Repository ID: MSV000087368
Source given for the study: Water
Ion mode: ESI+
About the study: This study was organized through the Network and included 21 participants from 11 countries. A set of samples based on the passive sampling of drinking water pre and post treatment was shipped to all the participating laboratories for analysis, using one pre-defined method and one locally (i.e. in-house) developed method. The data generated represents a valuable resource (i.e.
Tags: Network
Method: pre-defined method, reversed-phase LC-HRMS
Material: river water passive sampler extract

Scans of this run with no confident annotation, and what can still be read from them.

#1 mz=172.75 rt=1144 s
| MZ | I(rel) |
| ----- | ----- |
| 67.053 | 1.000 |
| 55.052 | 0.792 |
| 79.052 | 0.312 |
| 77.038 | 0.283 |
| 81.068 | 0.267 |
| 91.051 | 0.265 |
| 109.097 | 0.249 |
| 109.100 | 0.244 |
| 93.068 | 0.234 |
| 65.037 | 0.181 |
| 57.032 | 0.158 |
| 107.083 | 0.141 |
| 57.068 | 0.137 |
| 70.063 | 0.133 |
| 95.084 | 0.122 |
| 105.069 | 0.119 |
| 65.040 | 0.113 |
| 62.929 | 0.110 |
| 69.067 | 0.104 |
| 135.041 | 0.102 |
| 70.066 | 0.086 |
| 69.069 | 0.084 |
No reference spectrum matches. Formula: undetermined.

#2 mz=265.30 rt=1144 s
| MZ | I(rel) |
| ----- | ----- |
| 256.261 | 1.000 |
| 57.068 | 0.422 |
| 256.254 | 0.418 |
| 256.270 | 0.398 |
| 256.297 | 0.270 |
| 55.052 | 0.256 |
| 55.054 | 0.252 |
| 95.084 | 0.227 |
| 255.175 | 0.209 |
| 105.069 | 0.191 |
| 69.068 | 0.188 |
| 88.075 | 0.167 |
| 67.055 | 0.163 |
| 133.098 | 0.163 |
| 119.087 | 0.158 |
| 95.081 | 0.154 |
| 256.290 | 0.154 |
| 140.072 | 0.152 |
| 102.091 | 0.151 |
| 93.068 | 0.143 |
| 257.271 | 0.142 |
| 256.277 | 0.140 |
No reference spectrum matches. Formula: undetermined. Small ions: 55.054 C4H7+.

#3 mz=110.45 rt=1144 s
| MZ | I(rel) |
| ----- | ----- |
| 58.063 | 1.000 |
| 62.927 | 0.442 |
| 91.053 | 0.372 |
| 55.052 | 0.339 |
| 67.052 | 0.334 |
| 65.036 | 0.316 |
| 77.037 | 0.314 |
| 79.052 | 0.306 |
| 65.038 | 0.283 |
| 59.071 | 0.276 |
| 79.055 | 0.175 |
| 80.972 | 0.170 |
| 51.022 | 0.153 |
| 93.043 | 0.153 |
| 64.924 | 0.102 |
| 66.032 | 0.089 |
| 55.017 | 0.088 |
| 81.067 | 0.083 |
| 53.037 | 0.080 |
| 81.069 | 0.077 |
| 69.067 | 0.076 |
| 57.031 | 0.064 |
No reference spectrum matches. Formula: undetermined.

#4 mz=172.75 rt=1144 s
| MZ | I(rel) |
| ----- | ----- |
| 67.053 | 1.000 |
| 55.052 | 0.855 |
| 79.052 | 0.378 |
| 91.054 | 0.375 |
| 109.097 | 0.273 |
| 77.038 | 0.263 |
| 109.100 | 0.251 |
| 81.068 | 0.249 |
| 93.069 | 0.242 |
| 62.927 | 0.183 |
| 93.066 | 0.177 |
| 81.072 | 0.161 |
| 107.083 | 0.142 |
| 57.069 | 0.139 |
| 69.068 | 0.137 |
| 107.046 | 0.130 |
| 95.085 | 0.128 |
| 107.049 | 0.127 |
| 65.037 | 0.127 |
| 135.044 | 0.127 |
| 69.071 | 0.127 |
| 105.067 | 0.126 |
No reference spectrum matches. Formula: undetermined.

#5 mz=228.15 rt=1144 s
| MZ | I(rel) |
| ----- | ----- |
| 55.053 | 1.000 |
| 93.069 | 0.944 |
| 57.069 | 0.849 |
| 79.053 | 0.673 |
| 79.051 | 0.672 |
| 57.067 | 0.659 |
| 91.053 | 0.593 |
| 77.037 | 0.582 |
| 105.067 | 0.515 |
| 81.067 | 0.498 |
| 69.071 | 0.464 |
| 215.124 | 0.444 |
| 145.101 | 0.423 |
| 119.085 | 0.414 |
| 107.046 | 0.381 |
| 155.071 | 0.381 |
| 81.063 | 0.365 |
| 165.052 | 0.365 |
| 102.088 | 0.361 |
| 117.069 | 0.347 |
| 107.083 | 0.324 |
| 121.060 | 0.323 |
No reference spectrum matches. Formula: undetermined. Small ions: 119.085 C9H11+.

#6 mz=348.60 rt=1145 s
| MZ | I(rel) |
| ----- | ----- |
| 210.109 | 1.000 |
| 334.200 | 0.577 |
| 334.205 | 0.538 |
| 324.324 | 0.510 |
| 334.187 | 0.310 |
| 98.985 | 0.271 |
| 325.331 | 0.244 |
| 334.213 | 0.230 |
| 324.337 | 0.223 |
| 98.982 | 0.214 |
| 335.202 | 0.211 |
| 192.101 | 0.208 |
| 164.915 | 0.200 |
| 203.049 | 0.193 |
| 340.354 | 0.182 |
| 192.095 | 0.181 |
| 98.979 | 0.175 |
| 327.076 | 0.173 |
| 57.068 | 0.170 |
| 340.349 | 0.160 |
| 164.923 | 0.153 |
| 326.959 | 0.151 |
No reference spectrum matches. Formula: undetermined.

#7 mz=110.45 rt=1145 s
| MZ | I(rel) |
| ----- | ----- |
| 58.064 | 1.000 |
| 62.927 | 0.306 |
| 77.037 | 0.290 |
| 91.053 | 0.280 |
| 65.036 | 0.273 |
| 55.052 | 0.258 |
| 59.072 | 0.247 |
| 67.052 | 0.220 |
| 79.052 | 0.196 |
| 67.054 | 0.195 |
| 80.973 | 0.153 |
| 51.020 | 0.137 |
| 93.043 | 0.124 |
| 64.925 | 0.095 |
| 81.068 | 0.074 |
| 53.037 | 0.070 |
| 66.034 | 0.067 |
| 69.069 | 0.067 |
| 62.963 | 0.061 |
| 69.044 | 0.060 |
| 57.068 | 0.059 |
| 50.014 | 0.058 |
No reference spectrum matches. Formula: undetermined.

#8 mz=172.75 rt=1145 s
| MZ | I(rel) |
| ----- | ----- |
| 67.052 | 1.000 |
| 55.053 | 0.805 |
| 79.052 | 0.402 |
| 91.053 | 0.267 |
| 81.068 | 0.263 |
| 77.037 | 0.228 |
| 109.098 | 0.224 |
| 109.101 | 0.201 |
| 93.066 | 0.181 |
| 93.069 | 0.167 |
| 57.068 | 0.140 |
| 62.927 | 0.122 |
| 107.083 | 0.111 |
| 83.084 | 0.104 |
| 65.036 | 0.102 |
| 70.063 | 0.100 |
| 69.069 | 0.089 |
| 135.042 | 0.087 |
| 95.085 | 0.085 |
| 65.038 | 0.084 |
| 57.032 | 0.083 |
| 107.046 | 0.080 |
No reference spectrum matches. Formula: undetermined.
